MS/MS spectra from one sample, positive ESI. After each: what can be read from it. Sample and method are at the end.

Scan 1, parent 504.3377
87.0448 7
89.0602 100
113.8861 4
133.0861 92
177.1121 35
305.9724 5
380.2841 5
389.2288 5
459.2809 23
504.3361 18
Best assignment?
Tentatively CCOCCOCCOCCOCCOCCOCCOCCOCCOCCOCCO (C22H46O11, [M+NH4]+). Class: Organooxygen compounds. tR 3.9 min.
Ranked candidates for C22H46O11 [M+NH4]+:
- CCOCCOCCOCCOCCOCCOCCOCCOCCOCCOCCO: 63%
- OCCOCCOCCOCCOCCCCOCCOCCOCCOCCOCCO: 3%
- none of these: 34%
Peak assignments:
- 87.0448 C4H7O2+
- 89.0602 C4H9O2+
- 133.0861 C6H13O3+
- 177.1121 C8H17O4+
- 459.2809 C20H43O11+ (loss of C2H7N)
- 504.3361 precursor

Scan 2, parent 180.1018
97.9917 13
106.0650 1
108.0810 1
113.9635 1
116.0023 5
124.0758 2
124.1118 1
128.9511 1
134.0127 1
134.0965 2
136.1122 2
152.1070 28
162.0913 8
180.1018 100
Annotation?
Likely formula C10H13NO2 ([M+H]+, ion C10H14NO2+). tR 3.9 min.
Peak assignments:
- 124.0758 C7H10NO+ (loss of C3H4O)
- 124.1118 C8H14N+ (loss of C2O2)
- 134.0965 C9H12N+ (loss of CH2O2)
- 136.1122 C9H14N+ (loss of CO2)
- 152.1070 C9H14NO+ (loss of CO)
- 162.0913 C10H12NO+ (loss of H2O)
- 180.1018 precursor

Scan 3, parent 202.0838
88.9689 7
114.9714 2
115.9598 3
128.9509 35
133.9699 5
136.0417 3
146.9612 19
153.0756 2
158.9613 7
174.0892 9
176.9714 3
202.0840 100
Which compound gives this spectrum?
Reads as inorganic or metal-containing ion. tR 3.9 min.

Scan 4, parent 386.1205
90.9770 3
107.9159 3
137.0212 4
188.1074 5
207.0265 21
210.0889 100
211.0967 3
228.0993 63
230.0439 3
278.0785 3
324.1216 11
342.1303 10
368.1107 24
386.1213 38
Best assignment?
Likely formula C18H21NO7 ([M+Na]+, ion C18H21NNaO7+). tR 4.0 min.
Peak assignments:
- 137.0212 C5H6NaO3+
- 188.1074 C12H14NO+
- 207.0265 C8H8NaO5+
- 210.0889 C12H13NNaO+
- 228.0993 C12H15NNaO2+
- 324.1216 C17H19NNaO4+ (loss of CH2O3)
- 368.1107 C18H19NNaO6+ (loss of H2O)
- 386.1213 precursor

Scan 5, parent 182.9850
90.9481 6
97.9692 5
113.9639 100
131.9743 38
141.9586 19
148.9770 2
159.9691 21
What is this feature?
Reads as inorganic or metal-containing ion. tR 4.0 min.

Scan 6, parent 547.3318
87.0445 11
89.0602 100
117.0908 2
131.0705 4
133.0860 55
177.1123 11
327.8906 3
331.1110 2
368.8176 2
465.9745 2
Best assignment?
Likely dodecaethylene glycol, OCCOCCOCCOCCOCCOCCOCCOCCOCCOCCOCCOCCO (C24H50O13, [M+H]+). Class: Organooxygen compounds. tR 4.0 min.
Ranked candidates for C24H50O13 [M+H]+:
- dodecaethylene glycol, OCCOCCOCCOCCOCCOCCOCCOCCOCCOCCOCCOCCO: 84%
- none of these: 16%
Peak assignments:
- 87.0445 C4H7O2+
- 89.0602 C4H9O2+ (piece *CCOCCO)
- 133.0860 C6H13O3+ (piece *CCOCCOCCO)
- 177.1123 C8H17O4+ (piece *CCOCCOCCOCCO)

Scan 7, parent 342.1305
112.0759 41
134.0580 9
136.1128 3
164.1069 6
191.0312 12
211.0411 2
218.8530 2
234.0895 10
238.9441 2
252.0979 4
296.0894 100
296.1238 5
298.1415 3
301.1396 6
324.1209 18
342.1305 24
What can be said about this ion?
Losses from the precursor: H2O to 324.1209, C2H6O to 296.0894. Candidate ion formulas, none certain: C12H25NO8P+ 0.55; C14H20N3O7+ 0.09. The first would be C12H24NO8P as [M+H]+. If C12H25NO8P+: fragment formulas: 324.1209 C12H23NO7P+, 296.0894 C10H19NO7P+, 234.0895 C9H17NO4P+, 191.0312 C3H12O7P+, 164.1069 C10H14NO+, 112.0759 C6H10NO+. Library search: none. tR 4.0 min.

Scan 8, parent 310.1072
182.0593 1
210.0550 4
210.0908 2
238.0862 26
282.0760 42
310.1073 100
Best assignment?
Best ion formula, uncertain: C18H16NO4+. tR 4.0 min.
Peak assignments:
- 210.0550 C13H8NO2+
- 210.0908 C14H12NO+
- 238.0862 C15H12NO2+ (loss of C3H4O2)
- 282.0760 C16H12NO4+ (loss of C2H4)
- 310.1073 precursor

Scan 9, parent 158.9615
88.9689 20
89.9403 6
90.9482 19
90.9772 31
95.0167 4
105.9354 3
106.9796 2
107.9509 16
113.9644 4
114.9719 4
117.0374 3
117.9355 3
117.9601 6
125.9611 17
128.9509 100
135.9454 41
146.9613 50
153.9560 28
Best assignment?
Reads as inorganic or metal-containing ion. tR 4.2 min.

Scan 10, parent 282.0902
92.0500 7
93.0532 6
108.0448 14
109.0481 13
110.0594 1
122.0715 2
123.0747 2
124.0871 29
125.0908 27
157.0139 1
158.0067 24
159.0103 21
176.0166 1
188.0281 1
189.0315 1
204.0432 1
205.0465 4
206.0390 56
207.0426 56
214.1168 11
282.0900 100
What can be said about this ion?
By mass alone: 124.0871 C6H10N3+, 108.0448 C6H6NO+, 92.0500 C6H6N+. No formula scored well. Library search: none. tR 4.3 min.

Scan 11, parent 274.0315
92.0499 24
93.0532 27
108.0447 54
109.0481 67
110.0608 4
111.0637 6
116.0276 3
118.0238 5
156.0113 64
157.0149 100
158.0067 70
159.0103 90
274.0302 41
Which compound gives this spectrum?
By mass alone: 108.0447 C6H6NO+, 92.0499 C6H6N+. No formula scored well. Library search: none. tR 4.4 min.

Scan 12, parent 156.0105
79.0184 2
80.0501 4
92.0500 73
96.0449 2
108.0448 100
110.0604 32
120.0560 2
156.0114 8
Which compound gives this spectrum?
By mass alone: 108.0448 C6H6NO+, 92.0500 C6H6N+. No formula scored well. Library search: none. tR 4.4 min.

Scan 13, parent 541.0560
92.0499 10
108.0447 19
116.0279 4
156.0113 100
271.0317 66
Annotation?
The ion at 271.0317 would be the monomer if this is a proton-bound dimer. By mass alone: 108.0447 C6H6NO+, 92.0499 C6H6N+. No formula scored well. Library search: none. tR 4.4 min.

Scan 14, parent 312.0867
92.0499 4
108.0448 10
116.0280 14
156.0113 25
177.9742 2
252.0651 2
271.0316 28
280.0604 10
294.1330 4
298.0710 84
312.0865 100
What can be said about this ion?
Losses from the precursor: CH4O to 280.0604. By mass alone: 108.0448 C6H6NO+. No formula scored well. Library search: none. tR 4.5 min.

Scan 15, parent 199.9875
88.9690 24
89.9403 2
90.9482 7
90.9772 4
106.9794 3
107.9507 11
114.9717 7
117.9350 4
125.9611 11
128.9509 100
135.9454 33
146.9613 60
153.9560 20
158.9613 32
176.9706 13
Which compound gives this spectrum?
Reads as inorganic or metal-containing ion. tR 4.5 min.

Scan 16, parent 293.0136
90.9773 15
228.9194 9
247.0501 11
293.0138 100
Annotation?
Composition C9H10N4NaO2S2+; not identified further. Another ion of the same compound would help confirm this. tR 4.5 min.

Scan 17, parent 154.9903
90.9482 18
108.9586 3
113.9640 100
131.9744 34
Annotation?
Reads as inorganic or metal-containing ion. tR 4.6 min.

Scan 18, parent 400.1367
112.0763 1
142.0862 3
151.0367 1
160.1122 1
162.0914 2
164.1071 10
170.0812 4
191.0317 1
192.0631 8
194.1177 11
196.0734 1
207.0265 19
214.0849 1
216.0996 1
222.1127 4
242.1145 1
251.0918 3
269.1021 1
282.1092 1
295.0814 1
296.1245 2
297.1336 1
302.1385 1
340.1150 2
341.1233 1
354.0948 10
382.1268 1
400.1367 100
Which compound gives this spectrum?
Best ion formula, uncertain: C19H23NNaO7+. Another ion of the same compound would help confirm this. tR 4.7 min.
Peak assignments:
- 142.0862 C7H12NO2+
- 151.0367 C6H8NaO3+
- 162.0914 C10H12NO+
- 164.1071 C10H14NO+
- 170.0812 C8H12NO3+
- 192.0631 C8H11NNaO3+
- 194.1177 C11H16NO2+
- 196.0734 C11H11NNaO+
- 207.0265 C8H8NaO5+
- 222.1127 C12H16NO3+
- 251.0918 C13H15O5+
- 269.1021 C13H17O6+
- 297.1336 C15H21O6+
- 302.1385 C17H20NO4+ (loss of C2H3NaO3)
- 354.0948 C17H17NNaO6+ (loss of C2H6O)
- 382.1268 C19H21NNaO6+ (loss of H2O)
- 400.1367 precursor

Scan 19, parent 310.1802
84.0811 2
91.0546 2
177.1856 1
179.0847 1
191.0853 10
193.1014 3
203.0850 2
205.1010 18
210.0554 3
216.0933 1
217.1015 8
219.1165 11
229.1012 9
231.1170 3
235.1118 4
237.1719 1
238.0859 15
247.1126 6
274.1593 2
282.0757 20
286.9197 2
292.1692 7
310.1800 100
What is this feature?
Composition C20H24NO2+; not identified further. tR 4.7 min.
Peak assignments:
- 84.0811 C5H10N+
- 91.0546 C7H7+
- 191.0853 C15H11+
- 193.1014 C15H13+
- 205.1010 C16H13+
- 210.0554 C13H8NO2+
- 217.1015 C17H13+ (loss of C3H11NO2)
- 219.1165 C17H15+ (loss of C3H9NO2)
- 229.1012 C18H13+ (loss of C2H11NO2)
- 231.1170 C18H15+ (loss of C2H9NO2)
- 235.1118 C17H15O+ (loss of C3H9NO)
- 238.0859 C15H12NO2+ (loss of C5H12)
- 247.1126 C18H15O+ (loss of C2H9NO)
- 274.1593 C20H20N+ (loss of 2 H2O)
- 292.1692 C20H22NO+ (loss of H2O)
- 310.1800 precursor

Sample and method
MS platform: Q Exactive
Preparation in this study: PPL solid-phase extracts of seawater, native spray infusion with iron addition, Q Exactive mass spectrometer.
Run details: run type: pooled QC; method: native spray with iron addition, Q Exactive
Data set: CCE 2017 Functional Metabolomics (Native Spray - Iron Addition)
Keywords: DOM, Ocean, Siderophores
Repository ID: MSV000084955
